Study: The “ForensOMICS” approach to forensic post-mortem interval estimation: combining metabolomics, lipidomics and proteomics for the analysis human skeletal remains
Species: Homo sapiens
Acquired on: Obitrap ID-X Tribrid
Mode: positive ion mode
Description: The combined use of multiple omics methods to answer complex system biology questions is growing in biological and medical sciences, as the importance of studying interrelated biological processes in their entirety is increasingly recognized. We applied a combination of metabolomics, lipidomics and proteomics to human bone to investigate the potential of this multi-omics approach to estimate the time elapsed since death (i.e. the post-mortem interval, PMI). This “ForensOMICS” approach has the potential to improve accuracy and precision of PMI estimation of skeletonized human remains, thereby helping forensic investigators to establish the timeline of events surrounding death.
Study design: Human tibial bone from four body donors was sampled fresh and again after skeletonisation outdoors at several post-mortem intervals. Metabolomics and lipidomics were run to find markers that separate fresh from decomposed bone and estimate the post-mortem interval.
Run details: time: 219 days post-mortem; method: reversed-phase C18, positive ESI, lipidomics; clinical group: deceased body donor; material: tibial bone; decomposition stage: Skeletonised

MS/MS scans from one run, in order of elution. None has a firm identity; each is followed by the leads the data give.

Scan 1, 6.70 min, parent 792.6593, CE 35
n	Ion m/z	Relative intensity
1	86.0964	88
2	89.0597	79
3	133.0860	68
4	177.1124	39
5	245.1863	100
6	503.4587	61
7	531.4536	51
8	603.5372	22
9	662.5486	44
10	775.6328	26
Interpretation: Low-mass fragments fit 89.0597 C4H9O2+, 86.0964 C5H12N+. Often a marker: 89.0597 (polyethylene glycol unit); isomers are possible. The spectrum may be mixed.

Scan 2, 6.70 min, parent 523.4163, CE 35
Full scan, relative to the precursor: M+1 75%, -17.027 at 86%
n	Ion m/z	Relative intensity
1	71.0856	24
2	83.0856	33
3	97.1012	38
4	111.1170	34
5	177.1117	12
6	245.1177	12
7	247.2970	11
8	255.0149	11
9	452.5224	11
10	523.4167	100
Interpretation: Tentative formulas, best first: C35H55O3+, score 0.57. Assuming C35H55O3+: main product ions: 245.1177 C15H17O3+, 111.1170 C8H15+, 97.1012 C7H13+, 83.0856 C6H11+, 71.0856 C5H11+.

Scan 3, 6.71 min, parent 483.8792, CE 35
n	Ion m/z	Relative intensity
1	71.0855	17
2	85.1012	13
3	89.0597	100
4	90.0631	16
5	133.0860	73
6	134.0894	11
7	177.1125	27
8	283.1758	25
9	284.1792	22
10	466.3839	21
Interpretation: Low-mass fragments fit 89.0597 C4H9O2+, 85.1012 C6H13+, 71.0855 C5H11+. Often a marker: 89.0597 (polyethylene glycol unit); isomers are possible. The spectrum may be mixed.

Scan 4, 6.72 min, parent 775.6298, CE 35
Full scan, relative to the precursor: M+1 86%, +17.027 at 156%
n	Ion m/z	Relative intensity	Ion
1	86.0964	100	C5H12N+
2	89.0599	31
3	93.0000	18
4	97.9997	20	C4H2O3+•
5	102.9974	19
6	115.0657	21
7	245.1864	85	C12H25N2O3+
8	284.9391	30
9	503.4598	56
10	531.4547	45
Interpretation: Ion formula probably C45H83N4O6+. Estimated probability 0.74.

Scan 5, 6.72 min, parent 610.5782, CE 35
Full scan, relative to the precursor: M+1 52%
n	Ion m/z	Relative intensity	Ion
1	283.2637	100	C18H35O2+
2	311.2944	4	C20H39O2+
3	610.5791	53	C38H76NO4+ precursor
Interpretation: Ion formula probably C38H76NO4+. Estimated probability 0.82.
Candidates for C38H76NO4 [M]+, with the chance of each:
36% bis(2-hexadecanoyloxyethyl)-dimethylazanium, CCCCCCCCCCCCCCCC(=O)OCC[N+](C)(C)CCOC(=O)CCCCCCCCCCCCCCC
64% other

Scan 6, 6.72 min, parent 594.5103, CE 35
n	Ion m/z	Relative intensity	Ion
1	85.1013	11	C6H13+
2	87.0441	17	C4H7O2+
3	89.0598	100
4	90.0632	9
5	133.0861	60
6	134.0894	8
7	177.1126	24
8	221.1394	12
9	295.2272	10	C18H31O3+
10	561.7764	6
Interpretation: C36H68NO5+; most likely C36H64O5 as [M+NH4]+. No structure assigned. This scan alone may not settle the call. Estimated probability 0.76. The spectrum may be mixed.

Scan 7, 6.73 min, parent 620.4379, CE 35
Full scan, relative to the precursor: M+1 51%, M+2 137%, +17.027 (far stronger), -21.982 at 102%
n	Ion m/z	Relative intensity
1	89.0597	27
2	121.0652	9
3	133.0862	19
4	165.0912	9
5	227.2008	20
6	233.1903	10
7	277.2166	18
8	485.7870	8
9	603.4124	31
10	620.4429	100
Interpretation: Low-mass fragments fit 121.0652 C8H9O+, 89.0597 C4H9O2+. Often a marker: 89.0597 (polyethylene glycol unit); isomers are possible.

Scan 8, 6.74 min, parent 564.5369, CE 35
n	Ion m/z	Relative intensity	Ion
1	89.0597	18
2	128.1435	19	C8H18N+
3	133.0861	9
4	223.0645	5
5	268.3003	9	C18H38N+
6	359.0301	7
7	408.3855	7	C26H50NO2+ (loss of C10H20O)
8	546.5228	6
9	546.6005	5
10	564.5365	100	C36H70NO3+ precursor
Interpretation: Ion formula probably C36H70NO3+. Estimated probability 0.58. The spectrum may be mixed.
Candidates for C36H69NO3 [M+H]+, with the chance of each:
10% CCCCCCCCC=CCCCCCCCCNC(=O)CCCCCCCCCCCCCCCCC(=O)O (in silico)
90% other

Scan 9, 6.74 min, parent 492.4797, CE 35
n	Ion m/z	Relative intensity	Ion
1	71.0855	8	C5H11+
2	85.1012	10	C6H13+
3	89.0597	30
4	133.0861	20
5	177.1125	9
6	236.2377	47	C16H30N+
7	252.2692	9	C17H34N+
8	264.2692	100	C18H34N+
9	282.2796	11	C18H36NO+
10	492.4792	18	C32H62NO2+ precursor
Interpretation: Tentatively the lipid Cer 32:1;O2 (C32H63NO3, [M+H-H2O]+). Estimated probability 0.56. The spectrum may be mixed.

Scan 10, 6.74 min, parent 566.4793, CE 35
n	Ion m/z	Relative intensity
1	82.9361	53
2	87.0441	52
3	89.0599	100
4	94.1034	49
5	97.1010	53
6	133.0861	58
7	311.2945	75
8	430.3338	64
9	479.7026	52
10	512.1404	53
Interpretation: Ion formula probably C34H64NO5+.

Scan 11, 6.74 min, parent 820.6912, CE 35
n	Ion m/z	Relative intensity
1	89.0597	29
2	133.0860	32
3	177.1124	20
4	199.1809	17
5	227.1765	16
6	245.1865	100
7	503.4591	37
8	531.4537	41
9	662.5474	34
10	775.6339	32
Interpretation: Losses from the precursor: C2H7N to 775.6339. Low-mass fragments fit 89.0597 C4H9O2+. Often a marker: 89.0597 (polyethylene glycol unit); isomers are possible. The spectrum may be mixed.

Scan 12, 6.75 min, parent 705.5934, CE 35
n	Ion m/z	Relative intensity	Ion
1	86.0972	9	C5H12N+
2	89.0605	5
3	125.0009	7	C2H6O4P+
4	133.0873	4
5	184.0751	100	C12H10NO+
6	550.4969	12	C31H69NO4P+ (loss of C8H13NO2)
Interpretation: Ion formula C39H82N2O6P+; adduct and structure open. Class: Sphingolipids. Estimated probability 1.00. The spectrum may be mixed.

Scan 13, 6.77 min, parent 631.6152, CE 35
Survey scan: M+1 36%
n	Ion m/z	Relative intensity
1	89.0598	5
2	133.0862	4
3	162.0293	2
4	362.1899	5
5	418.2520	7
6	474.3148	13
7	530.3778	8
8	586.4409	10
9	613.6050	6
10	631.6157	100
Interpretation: Losses from the precursor: H2O to 613.6050. Low-mass fragments fit 89.0598 C4H9O2+. Often a marker: 89.0598 (polyethylene glycol unit); isomers are possible.

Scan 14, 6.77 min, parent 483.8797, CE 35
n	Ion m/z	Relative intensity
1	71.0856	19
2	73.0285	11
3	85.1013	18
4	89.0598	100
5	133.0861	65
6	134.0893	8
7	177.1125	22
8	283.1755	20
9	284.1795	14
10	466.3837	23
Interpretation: Low-mass fragments fit 89.0598 C4H9O2+, 85.1013 C6H13+, 73.0285 C3H5O2+, 71.0856 C5H11+. Often a marker: 89.0598 (polyethylene glycol unit); isomers are possible. The spectrum may be mixed.

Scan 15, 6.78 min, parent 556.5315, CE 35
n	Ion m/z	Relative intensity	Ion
1	87.0440	11	C4H7O2+
2	89.0597	100
3	133.0860	81
4	177.1123	26
5	284.2953	15	C18H38NO+
6	371.2292	97
7	520.5099	15	C34H66NO2+ (loss of 2 H2O)
8	538.5210	71	C34H68NO3+ (loss of H2O)
9	539.4172	22
10	556.5311	21	C34H70NO4+ precursor
Interpretation: Ion formula probably C34H70NO4+. Estimated probability 0.66. The spectrum may be mixed.

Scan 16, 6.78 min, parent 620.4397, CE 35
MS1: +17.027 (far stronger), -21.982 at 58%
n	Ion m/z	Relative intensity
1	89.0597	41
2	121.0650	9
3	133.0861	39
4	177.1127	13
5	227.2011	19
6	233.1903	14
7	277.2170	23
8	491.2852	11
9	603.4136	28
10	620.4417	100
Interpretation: Losses from the precursor: NH3 to 603.4136. Low-mass fragments fit 121.0650 C8H9O+, 89.0597 C4H9O2+. Often a marker: 89.0597 (polyethylene glycol unit); isomers are possible.

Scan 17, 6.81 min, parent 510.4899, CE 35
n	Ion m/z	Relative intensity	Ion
1	89.0598	14
2	133.0861	9
3	208.2063	16	C14H26N+
4	236.2377	66	C16H30N+
5	252.2691	8	C17H34N+
6	264.2692	100	C18H34N+
7	282.2798	13	C18H36NO+
8	283.1758	15
9	465.3802	9
10	492.4793	38	C32H62NO2+ (loss of H2O)
Interpretation: Tentatively the lipid Cer 32:1;O2 (C32H63NO3, [M+H]+). Estimated probability 0.55. The spectrum may be mixed.

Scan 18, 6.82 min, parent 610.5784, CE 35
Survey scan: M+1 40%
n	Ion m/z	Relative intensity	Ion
1	255.2324	7	C16H31O2+
2	283.2637	100	C18H35O2+
3	311.2949	12	C20H39O2+
4	610.5782	63	C38H76NO4+ precursor
Interpretation: Ion formula probably C38H76NO4+. Estimated probability 0.82.
Candidates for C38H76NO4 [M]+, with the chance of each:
36% bis(2-hexadecanoyloxyethyl)-dimethylazanium, CCCCCCCCCCCCCCCC(=O)OCC[N+](C)(C)CCOC(=O)CCCCCCCCCCCCCCC
64% other

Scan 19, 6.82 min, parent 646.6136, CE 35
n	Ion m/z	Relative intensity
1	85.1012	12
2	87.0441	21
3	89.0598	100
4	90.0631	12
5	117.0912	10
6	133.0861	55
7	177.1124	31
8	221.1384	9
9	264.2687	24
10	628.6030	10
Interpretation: Losses from the precursor: H2O to 628.6030. Low-mass fragments fit 117.0912 C6H13O2+, 89.0598 C4H9O2+, 87.0441 C4H7O2+, 85.1012 C6H13+. Often a marker: 89.0598 (polyethylene glycol unit); isomers are possible.

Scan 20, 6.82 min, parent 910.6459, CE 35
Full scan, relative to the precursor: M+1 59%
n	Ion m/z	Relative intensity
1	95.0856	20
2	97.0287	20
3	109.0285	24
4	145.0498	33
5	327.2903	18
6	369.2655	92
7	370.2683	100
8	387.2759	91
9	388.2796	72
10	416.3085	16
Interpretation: Low-mass fragments fit 145.0498 C6H9O4+, 109.0285 C6H5O2+, 97.0287 C5H5O2+, 95.0856 C7H11+.

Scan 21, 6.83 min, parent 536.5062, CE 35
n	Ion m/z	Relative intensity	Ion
1	71.0855	11	C5H11+
2	85.1013	14	C6H13+
3	89.0597	57
4	90.0632	10
5	133.0860	38
6	177.1123	19
7	236.2378	24	C16H30N+
8	262.2535	100	C18H32N+
9	264.2696	13	C18H34N+
10	518.4954	28	C34H64NO2+ (loss of H2O)
Interpretation: Tentatively the lipid Cer 34:2;O2 (C34H65NO3, [M+H]+). Estimated probability 0.55. The spectrum may be mixed.

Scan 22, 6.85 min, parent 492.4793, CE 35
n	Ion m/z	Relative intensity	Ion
1	71.0855	43	C5H11+
2	73.0285	20	C3H5O2+
3	82.9894	18
4	85.1013	17	C6H13+
5	89.0597	100
6	133.0861	57
7	177.1125	30
8	208.2063	31	C14H26N+
9	236.2382	39	C16H30N+
10	264.2689	58	C18H34N+
Interpretation: Tentatively the lipid Cer 32:1;O2 (C32H63NO3, [M+H-H2O]+). This scan alone may not settle the call. Estimated probability 0.57. The spectrum may be mixed.

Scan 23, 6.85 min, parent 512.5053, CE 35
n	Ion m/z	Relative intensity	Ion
1	71.0855	13	C5H11+
2	89.0597	99
3	133.0860	78
4	177.1124	26
5	239.1493	7
6	270.2796	7	C17H36NO+
7	283.1755	9
8	327.2022	100
9	494.4952	17	C32H64NO2+ (loss of H2O)
10	495.3912	26
Interpretation: Ion formula C32H66NO3+; adduct and structure open. Class: Sphingolipids. Estimated probability 0.95. The spectrum may be mixed.

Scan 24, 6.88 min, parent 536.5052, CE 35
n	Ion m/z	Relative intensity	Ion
1	89.0597	9
2	133.0860	6
3	236.2377	6	C16H30N+
4	250.2534	9	C17H32N+
5	262.2535	100	C18H32N+
6	264.2691	12	C18H34N+
7	280.2641	12	C18H34NO+
8	299.0624	7
9	500.4852	5
10	518.4948	24	C34H64NO2+ (loss of H2O)
Interpretation: Tentatively the lipid Cer 34:2;O2 (C34H65NO3, [M+H]+). Estimated probability 0.51. The spectrum may be mixed.

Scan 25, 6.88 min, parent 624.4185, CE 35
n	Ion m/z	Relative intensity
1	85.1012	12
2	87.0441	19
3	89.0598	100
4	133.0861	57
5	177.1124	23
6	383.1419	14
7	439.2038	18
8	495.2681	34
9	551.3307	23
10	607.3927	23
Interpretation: Low-mass fragments fit 89.0598 C4H9O2+, 87.0441 C4H7O2+, 85.1012 C6H13+. Often a marker: 89.0598 (polyethylene glycol unit); isomers are possible. The spectrum may be mixed.

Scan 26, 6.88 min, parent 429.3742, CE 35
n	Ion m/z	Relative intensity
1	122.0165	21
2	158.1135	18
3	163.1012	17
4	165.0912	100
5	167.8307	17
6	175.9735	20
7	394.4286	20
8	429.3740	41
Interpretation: Ion formula probably C29H49O2+. This scan alone may not settle the call.

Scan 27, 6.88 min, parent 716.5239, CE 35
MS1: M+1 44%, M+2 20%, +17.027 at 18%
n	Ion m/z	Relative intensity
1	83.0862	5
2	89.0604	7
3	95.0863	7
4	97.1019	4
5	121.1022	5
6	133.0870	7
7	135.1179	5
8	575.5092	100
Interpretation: Ion formula probably C39H75NO8P+.

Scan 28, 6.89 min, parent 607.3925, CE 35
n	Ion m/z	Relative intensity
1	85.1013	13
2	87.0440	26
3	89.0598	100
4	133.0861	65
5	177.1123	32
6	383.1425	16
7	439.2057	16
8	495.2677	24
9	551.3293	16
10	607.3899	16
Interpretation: Ion formula probably C38H56O4P+. The spectrum may be mixed.

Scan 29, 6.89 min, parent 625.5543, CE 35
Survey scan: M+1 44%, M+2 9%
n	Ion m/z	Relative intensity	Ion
1	89.0597	11
2	115.0866	100	C5H11N2O+
3	116.0707	19	C5H10NO2+
4	116.0899	19
5	351.3015	22	C21H39N2O2+
6	352.3053	26
7	353.2892	12
8	369.3124	15	C21H41N2O3+
9	370.3163	26
10	608.5455	18
Interpretation: C37H73N2O5+; most likely C37H72N2O5 as [M+H]+. No structure assigned. Estimated probability 0.71.
Candidates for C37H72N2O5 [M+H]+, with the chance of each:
6% 5-amino-2-(9-decanoyloxydocosanoylamino)pentanoic acid, CCCCCCCCCCCCCC(CCCCCCCC(=O)NC(CCCN)C(=O)O)OC(=O)CCCCCCCCC
4% 5-amino-2-(9-undecanoyloxyhenicosanoylamino)pentanoic acid, CCCCCCCCCCCCC(CCCCCCCC(=O)NC(CCCN)C(=O)O)OC(=O)CCCCCCCCCC
3% 5-amino-2-(9-dodecanoyloxyicosanoylamino)pentanoic acid, CCCCCCCCCCCC(=O)OC(CCCCCCCCCCC)CCCCCCCC(=O)NC(CCCN)C(=O)O
87% other

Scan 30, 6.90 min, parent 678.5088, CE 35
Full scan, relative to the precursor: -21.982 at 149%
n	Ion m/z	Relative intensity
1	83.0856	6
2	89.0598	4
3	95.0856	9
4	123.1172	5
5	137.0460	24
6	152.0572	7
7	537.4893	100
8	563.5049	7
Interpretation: Losses from the precursor: C2H8NO4P to 537.4893. Low-mass fragments fit 137.0460 C5H5N4O+, 95.0856 C7H11+, 83.0856 C6H11+.

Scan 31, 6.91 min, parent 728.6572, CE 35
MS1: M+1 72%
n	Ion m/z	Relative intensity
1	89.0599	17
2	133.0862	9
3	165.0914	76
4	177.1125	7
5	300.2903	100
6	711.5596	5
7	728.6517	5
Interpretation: Tentative formulas, best first: C47H86NO4+, score 0.89. Top candidate: [M+NH4]+ of C47H82O4. Assuming C47H86NO4+: fragment formulas: 300.2903 C18H38NO2+, 165.0914 C10H13O2+.

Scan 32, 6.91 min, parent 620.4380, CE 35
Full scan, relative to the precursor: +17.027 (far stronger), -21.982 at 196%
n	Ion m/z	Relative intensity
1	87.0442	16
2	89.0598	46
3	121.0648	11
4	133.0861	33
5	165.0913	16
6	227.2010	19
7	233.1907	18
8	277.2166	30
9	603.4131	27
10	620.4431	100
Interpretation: Low-mass fragments fit 165.0913 C10H13O2+, 121.0648 C8H9O+, 89.0598 C4H9O2+, 87.0442 C4H7O2+. Often a marker: 89.0598 (polyethylene glycol unit); isomers are possible.

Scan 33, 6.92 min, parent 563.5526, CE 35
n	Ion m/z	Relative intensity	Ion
1	73.0284	31	C3H5O2+
2	87.0441	17	C4H7O2+
3	89.0598	100
4	133.0861	60
5	177.1124	30
6	282.2794	20	C18H36NO+
7	308.2955	32	C20H38NO+
8	310.3111	32	C20H40NO+
9	325.3222	17	C20H41N2O+
10	563.5520	71	C36H71N2O2+ precursor
Interpretation: Ion formula probably C36H71N2O2+. Another ion of the same compound would help confirm this. Estimated probability 0.86. The spectrum may be mixed.

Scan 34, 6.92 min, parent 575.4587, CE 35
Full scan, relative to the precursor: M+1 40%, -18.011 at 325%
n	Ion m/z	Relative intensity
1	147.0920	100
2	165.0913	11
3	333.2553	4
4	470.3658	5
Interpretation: Tentative formulas, best first: C38H59N2O2+, score 0.58. Assuming C38H59N2O2+: main product ions: 165.0913 C10H13O2+, 147.0920 C9H11N2+.
